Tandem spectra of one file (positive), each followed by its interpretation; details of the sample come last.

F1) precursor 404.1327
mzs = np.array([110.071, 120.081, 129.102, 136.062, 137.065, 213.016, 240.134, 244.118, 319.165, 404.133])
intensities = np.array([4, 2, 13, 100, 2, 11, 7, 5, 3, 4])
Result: Ion C14H23N5O7P+, likely [M+H]+ of C14H22N5O7P; structure open. Likely class: Purine nucleotides. RT = 115 s.
Chance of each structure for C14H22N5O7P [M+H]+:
  CCCCOC1C(OP(=O)(O)O)C(CO)OC1n1cnc2c(N)ncnc21 (in silico), p=0.07
  B-Factor, CCCCOP(=O)(O)OC1C(CO)OC(n2cnc3c(N)ncnc32)C1O, p=0.06
  CCCCOP(=O)(O)OC1C(O)C(CO)OC1n1cnc2c(N)ncnc21 (in silico), p=0.03
  other, p=0.84
Annotated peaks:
  110.071 C5H8N3+
  136.062 C5H6N5+
  213.016 C5H10O7P+
  240.134 C11H18N3O3+
  404.133 precursor

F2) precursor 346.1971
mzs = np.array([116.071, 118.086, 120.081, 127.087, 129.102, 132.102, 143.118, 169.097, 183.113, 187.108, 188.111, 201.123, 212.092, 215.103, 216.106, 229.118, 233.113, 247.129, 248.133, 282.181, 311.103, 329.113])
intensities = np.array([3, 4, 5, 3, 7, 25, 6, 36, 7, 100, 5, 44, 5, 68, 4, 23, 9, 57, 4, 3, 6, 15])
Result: Tentatively Ile-Asp-Val, CCC(C)C(N)C(=O)NC(CC(=O)O)C(=O)NC(C(=O)O)C(C)C or a related isomer (C15H27N3O6, [M+H]+). Likely class: Polypeptides. RT = 121 s.
Annotated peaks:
  120.081 C8H10N+
  132.102 C6H14NO2+
  143.118 C7H15N2O+
  169.097 C8H13N2O2+
  183.113 C9H15N2O2+
  187.108 C8H15N2O3+
  201.123 C9H17N2O3+
  212.092 C10H14NO4+
  215.103 C9H15N2O4+
  229.118 C10H17N2O4+
  233.113 C9H17N2O5+
  247.129 C10H19N2O5+ (C5H9NO lost)

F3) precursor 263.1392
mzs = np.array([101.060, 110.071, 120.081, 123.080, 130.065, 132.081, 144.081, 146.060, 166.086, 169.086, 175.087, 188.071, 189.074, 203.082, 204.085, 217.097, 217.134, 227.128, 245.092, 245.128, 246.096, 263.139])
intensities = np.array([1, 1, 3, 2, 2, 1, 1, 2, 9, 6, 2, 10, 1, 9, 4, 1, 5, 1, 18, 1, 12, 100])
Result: Ion formula probably C14H19N2O3+. RT = 76 s.
Annotated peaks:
  101.060 C5H9O2+
  120.081 C8H10N+
  123.080 C8H11O+
  130.065 C9H8N+
  132.081 C9H10N+
  144.081 C10H10N+
  146.060 C9H8NO+
  166.086 C9H12NO2+ (C5H7NO lost)
  169.086 C9H13O3+ (C5H6N2 lost)
  175.087 C10H11N2O+ (C4H8O2 lost)
  188.071 C11H10NO2+ (C3H9NO lost)
  203.082 C11H11N2O2+ (C3H8O lost)
  217.097 C12H13N2O2+ (C2H6O lost)
  217.134 C13H17N2O+ (CH2O2 lost)
  245.128 C14H17N2O2+ (H2O lost)
  263.139 precursor

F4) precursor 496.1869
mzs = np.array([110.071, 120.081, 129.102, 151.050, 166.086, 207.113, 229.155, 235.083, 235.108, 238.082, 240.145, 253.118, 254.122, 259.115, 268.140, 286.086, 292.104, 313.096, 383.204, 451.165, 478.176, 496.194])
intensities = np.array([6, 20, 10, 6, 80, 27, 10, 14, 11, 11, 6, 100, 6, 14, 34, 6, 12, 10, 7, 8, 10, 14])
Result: Neutral losses: H2O to 478.176. By mass alone: 120.081 C8H10N+. Commonly read as 120.081 (phenylalanine immonium), though other structures fit. Formula: undetermined. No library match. RT = 112 s

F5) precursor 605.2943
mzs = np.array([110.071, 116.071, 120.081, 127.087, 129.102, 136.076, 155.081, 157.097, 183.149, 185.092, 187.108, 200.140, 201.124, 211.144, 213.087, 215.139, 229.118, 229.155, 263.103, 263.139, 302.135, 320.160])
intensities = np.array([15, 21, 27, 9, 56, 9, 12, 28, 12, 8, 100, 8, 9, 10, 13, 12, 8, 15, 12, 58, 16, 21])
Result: By mass alone: 157.097 C7H13N2O2+, 120.081 C8H10N+, 116.071 C5H10NO2+. Commonly read as 120.081 (phenylalanine immonium), though other structures fit. Formula: undetermined. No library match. RT = 161 s

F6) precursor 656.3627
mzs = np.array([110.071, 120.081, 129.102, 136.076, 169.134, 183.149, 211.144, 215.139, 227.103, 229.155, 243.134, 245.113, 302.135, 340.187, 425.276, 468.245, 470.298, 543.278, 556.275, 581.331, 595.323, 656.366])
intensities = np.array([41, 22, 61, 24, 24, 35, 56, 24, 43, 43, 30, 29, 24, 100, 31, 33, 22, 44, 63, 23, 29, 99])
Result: Ion C29H50N7O10+, likely [M+H]+ of C29H49N7O10; structure open. RT = 157 s.
Annotated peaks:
  110.071 C5H8N3+
  120.081 C8H10N+
  136.076 C8H10NO+
  169.134 C9H17N2O+
  183.149 C10H19N2O+
  211.144 C11H19N2O2+
  215.139 C10H19N2O3+
  229.155 C11H21N2O3+
  243.134 C11H19N2O4+
  468.245 C21H34N5O7+
  543.278 C23H39N6O9+
  581.331 C27H45N6O8+ (C2H5NO2 lost)
  595.323 C28H45N5O9+•
  656.366 precursor

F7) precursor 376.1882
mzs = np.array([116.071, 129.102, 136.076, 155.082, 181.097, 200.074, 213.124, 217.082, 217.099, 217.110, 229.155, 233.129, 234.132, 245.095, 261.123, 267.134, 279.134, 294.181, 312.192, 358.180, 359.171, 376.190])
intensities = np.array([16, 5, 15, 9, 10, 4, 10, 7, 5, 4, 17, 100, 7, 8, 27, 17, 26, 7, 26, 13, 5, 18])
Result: Ion C16H30N3O5S+, likely [M+H]+ of C16H29N3O5S; structure open. RT = 74 s.
Annotated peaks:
  116.071 C5H10NO2+
  136.076 C8H10NO+
  155.082 C7H11N2O2+
  181.097 C9H13N2O2+
  213.124 C10H17N2O3+
  217.082 C8H13N2O5+
  217.099 C9H17N2O2S+
  229.155 C11H21N2O3+
  233.129 C13H17N2O2+
  245.095 C10H17N2O3S+
  261.123 C14H17N2O3+
  267.134 C13H19N2O4+
  279.134 C14H19N2O4+ (C2H11NOS lost)
  294.181 C15H24N3O3+ (CH6O2S lost)
  312.192 C15H26N3O4+ (CH4OS lost)
  358.180 C16H28N3O4S+ (H2O lost)
  376.190 precursor

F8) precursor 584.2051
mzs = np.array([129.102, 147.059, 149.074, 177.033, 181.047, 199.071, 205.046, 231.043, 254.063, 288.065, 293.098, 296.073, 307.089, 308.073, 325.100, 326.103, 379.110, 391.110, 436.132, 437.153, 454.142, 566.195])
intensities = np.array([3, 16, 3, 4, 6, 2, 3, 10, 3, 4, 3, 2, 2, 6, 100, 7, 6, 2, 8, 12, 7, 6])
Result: Ion formula probably C21H38N5O10S2+. RT = 89 s.
Annotated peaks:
  147.059 C5H11N2OS+
  454.142 C15H28N5O7S2+
  566.195 C21H36N5O9S2+ (H2O lost)

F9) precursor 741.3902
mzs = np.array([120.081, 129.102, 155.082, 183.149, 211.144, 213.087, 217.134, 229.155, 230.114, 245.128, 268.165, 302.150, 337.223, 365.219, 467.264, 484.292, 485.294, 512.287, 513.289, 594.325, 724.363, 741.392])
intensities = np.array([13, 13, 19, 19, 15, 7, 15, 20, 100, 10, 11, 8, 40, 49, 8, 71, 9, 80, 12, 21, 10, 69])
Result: Tentatively CCC(C)C(NC(=O)C1CCCN1C(=O)CNC(=O)C1CCCN1C(=O)C(N)Cc1ccccc1)C(=O)N1CCCC1C(=O)NC(CC(N)=O)C(=O)O or a related isomer (C36H52N8O9, [M+H]+). RT = 193 s.
Chance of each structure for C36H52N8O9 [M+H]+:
  CCC(C)C(NC(=O)C1CCCN1C(=O)CNC(=O)C1CCCN1C(=O)C(N)Cc1ccccc1)C(=O)N1CCCC1C(=O)NC(CC(N)=O)C(=O)O, p=0.54
  CC(C)CC(NC(=O)C1CCCN1C(=O)CNC(=O)C1CCCN1C(=O)C(N)Cc1ccccc1)C(=O)N1CCCC1C(=O)NC(CC(N)=O)C(=O)O (in silico), p=0.03
  other, p=0.43
Annotated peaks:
  120.081 C8H10N+
  155.082 C7H11N2O2+
  183.149 C10H19N2O+
  211.144 C11H19N2O2+
  213.087 C9H13N2O4+
  217.134 C13H17N2O+
  229.155 C11H21N2O3+
  230.114 C9H16N3O4+
  245.128 C14H17N2O2+
  268.165 C13H22N3O3+
  302.150 C16H20N3O3+
  594.325 C27H44N7O8+
  724.363 C36H50N7O9+ (NH3 lost)
  741.392 precursor

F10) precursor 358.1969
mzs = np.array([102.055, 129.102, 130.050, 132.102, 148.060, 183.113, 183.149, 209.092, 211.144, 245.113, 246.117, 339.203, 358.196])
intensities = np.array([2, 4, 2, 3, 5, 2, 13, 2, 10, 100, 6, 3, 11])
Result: Tentatively Ile-Pro-Glu, CCC(C)C(N)C(=O)N1CCCC1C(=O)NC(CCC(=O)O)C(=O)O or a related isomer (C16H27N3O6, [M+H]+). RT = 53 s.
Chance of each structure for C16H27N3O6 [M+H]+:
  Ile-Pro-Glu, CCC(C)C(N)C(=O)N1CCCC1C(=O)NC(CCC(=O)O)C(=O)O, p=0.16
  Leu-Pro-Glu, CC(C)CC(N)C(=O)N1CCCC1C(=O)NC(CCC(=O)O)C(=O)O, p=0.10
  other, p=0.74
Annotated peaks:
  148.060 C5H10NO4+
  183.149 C10H19N2O+
  211.144 C11H19N2O2+
  245.113 C10H17N2O5+
  358.196 precursor

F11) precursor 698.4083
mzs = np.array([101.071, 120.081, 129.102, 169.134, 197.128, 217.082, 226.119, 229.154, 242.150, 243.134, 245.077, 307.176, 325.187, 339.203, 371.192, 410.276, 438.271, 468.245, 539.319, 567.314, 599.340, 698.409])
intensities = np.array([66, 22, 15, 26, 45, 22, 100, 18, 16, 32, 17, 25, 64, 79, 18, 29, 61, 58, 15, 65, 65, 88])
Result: Ion C32H56N7O10+, likely [M+H]+ of C32H55N7O10; structure open. A better scan would help confirm this. RT = 201 s.
Annotated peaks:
  101.071 C4H9N2O+
  120.081 C8H10N+
  169.134 C9H17N2O+
  197.128 C10H17N2O2+
  217.082 C8H13N2O5+
  226.119 C10H16N3O3+
  229.154 C11H21N2O3+
  242.150 C11H20N3O3+
  468.245 C21H34N5O7+
  599.340 C27H47N6O9+ (C5H9NO lost)
  698.409 precursor

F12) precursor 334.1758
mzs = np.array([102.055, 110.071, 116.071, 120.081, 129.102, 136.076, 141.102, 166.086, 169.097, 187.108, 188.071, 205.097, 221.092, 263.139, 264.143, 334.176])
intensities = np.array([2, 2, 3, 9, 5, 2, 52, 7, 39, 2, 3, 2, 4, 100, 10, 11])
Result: Likely Ala-Pro-Phe, CC(N)C(=O)N1CCCC1C(=O)NC(Cc1ccccc1)C(=O)O or a close isomer (C17H23N3O4, [M+H]+). Likely class: Polypeptides. RT = 120 s.
Chance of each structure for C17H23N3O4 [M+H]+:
  Ala-Pro-Phe, CC(N)C(=O)N1CCCC1C(=O)NC(Cc1ccccc1)C(=O)O, p=0.75
  other, p=0.25
Annotated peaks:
  120.081 C8H10N+
  141.102 C7H13N2O+
  166.086 C9H12NO2+
  169.097 C8H13N2O2+
  263.139 C14H19N2O3+ (C3H5NO lost)
  334.176 precursor

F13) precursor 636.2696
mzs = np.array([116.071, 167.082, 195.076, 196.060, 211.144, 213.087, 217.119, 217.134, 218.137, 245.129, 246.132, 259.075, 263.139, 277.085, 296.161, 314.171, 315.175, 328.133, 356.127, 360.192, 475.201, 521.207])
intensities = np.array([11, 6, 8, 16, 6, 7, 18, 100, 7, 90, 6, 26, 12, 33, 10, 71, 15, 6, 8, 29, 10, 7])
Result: Ion C29H42N5O9S+, likely [M+H]+ of C29H41N5O9S; structure open. Likely class: Polypeptides. RT = 156 s.
Annotated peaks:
  116.071 C5H10NO2+
  167.082 C8H11N2O2+
  195.076 C9H11N2O3+
  196.060 C9H10NO4+
  211.144 C11H19N2O2+
  213.087 C9H13N2O4+
  217.119 C9H17N2O4+
  217.134 C13H17N2O+
  245.129 C14H17N2O2+
  263.139 C14H19N2O3+
  296.161 C14H22N3O4+
  314.171 C14H24N3O5+
  356.127 C15H22N3O5S+
  521.207 C24H33N4O7S+

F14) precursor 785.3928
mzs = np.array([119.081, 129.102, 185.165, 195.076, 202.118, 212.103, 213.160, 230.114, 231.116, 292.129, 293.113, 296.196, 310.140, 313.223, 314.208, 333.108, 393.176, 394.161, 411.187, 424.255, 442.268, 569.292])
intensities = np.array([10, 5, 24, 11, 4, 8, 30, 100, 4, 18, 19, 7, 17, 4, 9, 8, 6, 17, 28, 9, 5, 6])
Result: By mass alone: 119.081 C4H11N2O2+. Formula: undetermined. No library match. RT = 122 s

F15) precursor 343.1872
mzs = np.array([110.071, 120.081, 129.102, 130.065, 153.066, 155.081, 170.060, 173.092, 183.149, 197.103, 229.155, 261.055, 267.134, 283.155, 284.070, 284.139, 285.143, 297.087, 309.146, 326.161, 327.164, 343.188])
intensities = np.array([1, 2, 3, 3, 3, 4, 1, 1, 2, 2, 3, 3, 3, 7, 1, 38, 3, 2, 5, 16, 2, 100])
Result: Ion C17H23N6O2+, likely [M+H]+ of C17H22N6O2; structure open. A better scan would help confirm this. RT = 63 s.
Annotated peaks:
  120.081 C8H10N+
  130.065 C9H8N+
  153.066 C7H9N2O2+
  155.081 C7H11N2O2+
  183.149 C10H19N2O+
  197.103 C8H13N4O2+
  267.134 C14H15N6+ (C3H8O2 lost)
  283.155 C16H19N4O+ (CH4N2O lost)
  284.139 C16H18N3O2+ (CH5N3 lost)
  309.146 C16H17N6O+ (CH6O lost)
  326.161 C17H20N5O2+ (NH3 lost)
  343.188 precursor

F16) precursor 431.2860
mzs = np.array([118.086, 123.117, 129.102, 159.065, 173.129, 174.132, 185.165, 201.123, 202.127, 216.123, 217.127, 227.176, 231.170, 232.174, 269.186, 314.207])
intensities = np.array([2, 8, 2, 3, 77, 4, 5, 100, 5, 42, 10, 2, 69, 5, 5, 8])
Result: Ion formula probably C20H39N4O6+. RT = 179 s.
Annotated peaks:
  123.117 C9H15+
  173.129 C8H17N2O2+
  185.165 C10H21N2O+
  201.123 C9H17N2O3+
  216.123 C10H18NO4+
  231.170 C11H23N2O3+
  269.186 C14H25N2O3+
  314.207 C15H28N3O4+

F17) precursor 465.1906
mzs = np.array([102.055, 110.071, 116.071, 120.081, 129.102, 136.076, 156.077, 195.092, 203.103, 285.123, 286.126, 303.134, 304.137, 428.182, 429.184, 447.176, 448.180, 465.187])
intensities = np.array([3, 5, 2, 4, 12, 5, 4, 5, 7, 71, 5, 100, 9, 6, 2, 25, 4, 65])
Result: By mass alone: 110.071 C5H8N3+. Formula candidates: C21H30N4O6P+ (85% of fragment height). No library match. RT = 107 s

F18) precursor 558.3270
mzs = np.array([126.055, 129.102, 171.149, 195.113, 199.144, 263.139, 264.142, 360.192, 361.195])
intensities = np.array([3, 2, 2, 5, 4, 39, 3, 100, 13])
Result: Likely CC(C)C(N)C(=O)NC(C(=O)N1CCCC1C(=O)N1CCCC1C(=O)NC(Cc1ccccc1)C(=O)O)C(C)C or a close isomer (C29H43N5O6, [M+H]+). Likely class: Polypeptides. RT = 191 s.
Chance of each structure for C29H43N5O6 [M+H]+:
  CC(C)C(N)C(=O)NC(C(=O)N1CCCC1C(=O)N1CCCC1C(=O)NC(Cc1ccccc1)C(=O)O)C(C)C, p=0.78
  other, p=0.22
Annotated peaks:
  195.113 C10H15N2O2+
  263.139 C14H19N2O3+
  360.192 C19H26N3O4+

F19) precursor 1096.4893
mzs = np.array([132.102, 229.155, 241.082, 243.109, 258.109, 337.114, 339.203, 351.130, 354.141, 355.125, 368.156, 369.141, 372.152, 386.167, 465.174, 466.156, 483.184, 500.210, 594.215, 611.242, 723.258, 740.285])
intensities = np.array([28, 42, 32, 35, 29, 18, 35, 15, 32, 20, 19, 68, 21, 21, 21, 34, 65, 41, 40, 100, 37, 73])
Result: By mass alone: 132.102 C6H14NO2+. Formula: undetermined. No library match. RT = 132 s

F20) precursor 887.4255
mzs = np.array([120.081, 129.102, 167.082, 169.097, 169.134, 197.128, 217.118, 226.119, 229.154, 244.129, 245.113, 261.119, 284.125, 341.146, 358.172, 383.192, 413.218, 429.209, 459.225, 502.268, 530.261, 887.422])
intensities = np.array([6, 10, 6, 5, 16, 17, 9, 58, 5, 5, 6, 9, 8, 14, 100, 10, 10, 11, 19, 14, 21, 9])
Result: Ion formula probably C40H59N10O13+. RT = 143 s.
Annotated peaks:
  120.081 C8H10N+
  167.082 C8H11N2O2+
  169.097 C8H13N2O2+
  169.134 C9H17N2O+
  197.128 C10H17N2O2+
  217.118 C9H17N2O4+
  226.119 C10H16N3O3+
  229.154 C11H21N2O3+
  244.129 C10H18N3O4+
  245.113 C10H17N2O5+
  887.422 precursor

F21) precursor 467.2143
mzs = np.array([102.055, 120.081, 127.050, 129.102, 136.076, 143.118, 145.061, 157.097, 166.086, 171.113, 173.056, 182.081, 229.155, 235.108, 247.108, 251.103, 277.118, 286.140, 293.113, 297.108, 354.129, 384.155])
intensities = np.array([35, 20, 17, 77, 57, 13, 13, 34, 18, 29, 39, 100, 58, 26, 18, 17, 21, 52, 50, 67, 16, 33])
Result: Ion C21H31N4O8+, likely [M+H]+ of C21H30N4O8; structure open. RT = 102 s.
Annotated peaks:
  102.055 C4H8NO2+
  120.081 C8H10N+
  127.050 C5H7N2O2+
  136.076 C8H10NO+
  143.118 C7H15N2O+
  145.061 C5H9N2O3+
  157.097 C7H13N2O2+
  166.086 C9H12NO2+
  171.113 C8H15N2O2+
  173.056 C6H9N2O4+
  182.081 C9H12NO3+
  229.155 C11H21N2O3+
  235.108 C12H15N2O3+
  247.108 C13H15N2O3+
  251.103 C12H15N2O4+
  277.118 C14H17N2O4+
  286.140 C12H20N3O5+
  293.113 C14H17N2O5+
  297.108 C13H17N2O6+
  354.129 C15H20N3O7+
  384.155 C20H22N3O5+ (CH9NO3 lost)

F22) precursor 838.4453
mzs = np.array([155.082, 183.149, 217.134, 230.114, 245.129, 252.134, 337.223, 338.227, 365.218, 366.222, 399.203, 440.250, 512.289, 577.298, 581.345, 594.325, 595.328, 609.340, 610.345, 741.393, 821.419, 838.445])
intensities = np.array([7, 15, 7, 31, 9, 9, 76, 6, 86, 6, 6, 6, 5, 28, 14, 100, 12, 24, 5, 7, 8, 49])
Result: Tentatively CCC(C)C(NC(=O)C1CCCN1C(=O)CNC(=O)C1CCCN1C(=O)C(Cc1ccccc1)NC(=O)C1CCCN1)C(=O)N1CCCC1C(=O)NC(CC(N)=O)C(=O)O or a related isomer (C41H59N9O10, [M+H]+). Likely class: Peptidomimetics. RT = 198 s.
Chance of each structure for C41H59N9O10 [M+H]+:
  CCC(C)C(NC(=O)C1CCCN1C(=O)CNC(=O)C1CCCN1C(=O)C(Cc1ccccc1)NC(=O)C1CCCN1)C(=O)N1CCCC1C(=O)NC(CC(N)=O)C(=O)O, p=0.52
  CC(C)CC(NC(=O)C1CCCN1C(=O)CNC(=O)C1CCCN1C(=O)C(Cc1ccccc1)NC(=O)C1CCCN1)C(=O)N1CCCC1C(=O)NC(CC(N)=O)C(=O)O (in silico), p=0.05
  other, p=0.43
Annotated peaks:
  155.082 C7H11N2O2+
  183.149 C10H19N2O+
  217.134 C13H17N2O+
  230.114 C9H16N3O4+
  245.129 C14H17N2O2+
  252.134 C12H18N3O3+
  741.393 C36H53N8O9+ (C5H7NO lost)
  821.419 C41H57N8O10+ (NH3 lost)
  838.445 precursor

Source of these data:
Sample origin: Streptomyces sp.
Instrument: Q Exactive
Sample metadata: time: 14 days; medium: ISP-2 agar; extract: methanol; material: culture extract; method: C18 reversed phase, positive mode DDA, Q Exactive
Project: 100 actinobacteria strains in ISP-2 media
